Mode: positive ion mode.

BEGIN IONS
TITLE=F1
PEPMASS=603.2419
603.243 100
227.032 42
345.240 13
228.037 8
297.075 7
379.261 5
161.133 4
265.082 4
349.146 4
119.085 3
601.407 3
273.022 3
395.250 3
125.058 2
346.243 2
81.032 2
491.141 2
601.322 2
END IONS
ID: Low-mass fragments fit 161.133 C12H17+, 119.085 C9H11+. No confident formula. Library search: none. Retention time: 10.0 min.

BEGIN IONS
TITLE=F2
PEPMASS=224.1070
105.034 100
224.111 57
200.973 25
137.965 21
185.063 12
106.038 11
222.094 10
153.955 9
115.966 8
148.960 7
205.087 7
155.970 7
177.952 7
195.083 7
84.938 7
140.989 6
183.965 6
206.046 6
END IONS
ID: Formula candidates: C15H14NO+ (15% of fragment height). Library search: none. Retention time: 12.4 min.

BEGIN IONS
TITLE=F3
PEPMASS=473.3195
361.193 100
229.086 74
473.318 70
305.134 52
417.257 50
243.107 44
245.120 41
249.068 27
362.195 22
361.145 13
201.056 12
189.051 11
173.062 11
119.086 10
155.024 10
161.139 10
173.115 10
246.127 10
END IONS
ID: Composition C29H46O3P+; not identified further. This scan alone may not settle the call. Retention time: 11.4 min.

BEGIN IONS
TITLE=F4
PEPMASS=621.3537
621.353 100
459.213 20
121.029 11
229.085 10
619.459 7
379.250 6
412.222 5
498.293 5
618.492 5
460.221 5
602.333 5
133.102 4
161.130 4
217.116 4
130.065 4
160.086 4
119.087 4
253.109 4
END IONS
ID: Low-mass fragments fit 130.065 C9H8N+. Commonly read as 130.065 (indole methylene), though other structures fit. No confident formula. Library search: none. Retention time: 11.1 min.

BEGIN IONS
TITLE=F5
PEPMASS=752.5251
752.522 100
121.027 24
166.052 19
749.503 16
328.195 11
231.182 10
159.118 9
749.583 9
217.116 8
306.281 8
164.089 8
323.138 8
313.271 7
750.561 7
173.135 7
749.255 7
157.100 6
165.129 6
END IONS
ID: Low-mass fragments fit 159.118 C12H15+. No confident formula. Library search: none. Retention time: 12.4 min.

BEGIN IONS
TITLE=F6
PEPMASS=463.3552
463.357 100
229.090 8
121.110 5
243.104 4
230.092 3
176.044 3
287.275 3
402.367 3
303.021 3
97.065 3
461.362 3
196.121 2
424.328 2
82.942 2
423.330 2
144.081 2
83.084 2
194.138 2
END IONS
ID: Low-mass fragments fit 144.081 C10H10N+, 97.065 C6H9O+. No confident formula. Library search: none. Retention time: 11.4 min.

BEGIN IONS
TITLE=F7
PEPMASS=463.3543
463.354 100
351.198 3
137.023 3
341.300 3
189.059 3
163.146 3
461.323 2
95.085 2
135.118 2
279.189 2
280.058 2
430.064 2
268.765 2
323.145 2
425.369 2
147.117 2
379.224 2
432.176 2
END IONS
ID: Ion formula probably C30H48NaO2+. This ion alone may not settle the call. Retention time: 10.5 min.

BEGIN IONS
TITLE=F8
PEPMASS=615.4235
615.424 100 precursor
571.432 34 C34H60NaO5+ (CO2 lost)
553.421 26 C34H58NaO4+ (CH2O3 lost)
554.428 16
572.443 9
613.476 7
247.168 4 C14H24NaO2+
573.436 4
259.208 4
189.159 4
411.327 3 C28H43O2+
335.261 3
135.117 3 C10H15+
161.130 3
107.086 3 C8H11+
109.100 3
159.119 3
131.085 3 C10H11+
END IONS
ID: Ion formula probably C35H60NaO7+. Retention time: 10.3 min.

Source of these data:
Species: Citrus sinensis
Mass spectrometer: maXis 4G
Study design: Leaf tissue of sweet orange trees from orchards was profiled by untargeted metabolomics. Trees include huanglongbing (greening) affected trees and survivor trees with modest decline.
Preparation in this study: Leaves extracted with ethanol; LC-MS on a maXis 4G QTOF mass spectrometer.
Method: maXis 4G LC-MS
Material: leaf
Extract: ethanol
Title: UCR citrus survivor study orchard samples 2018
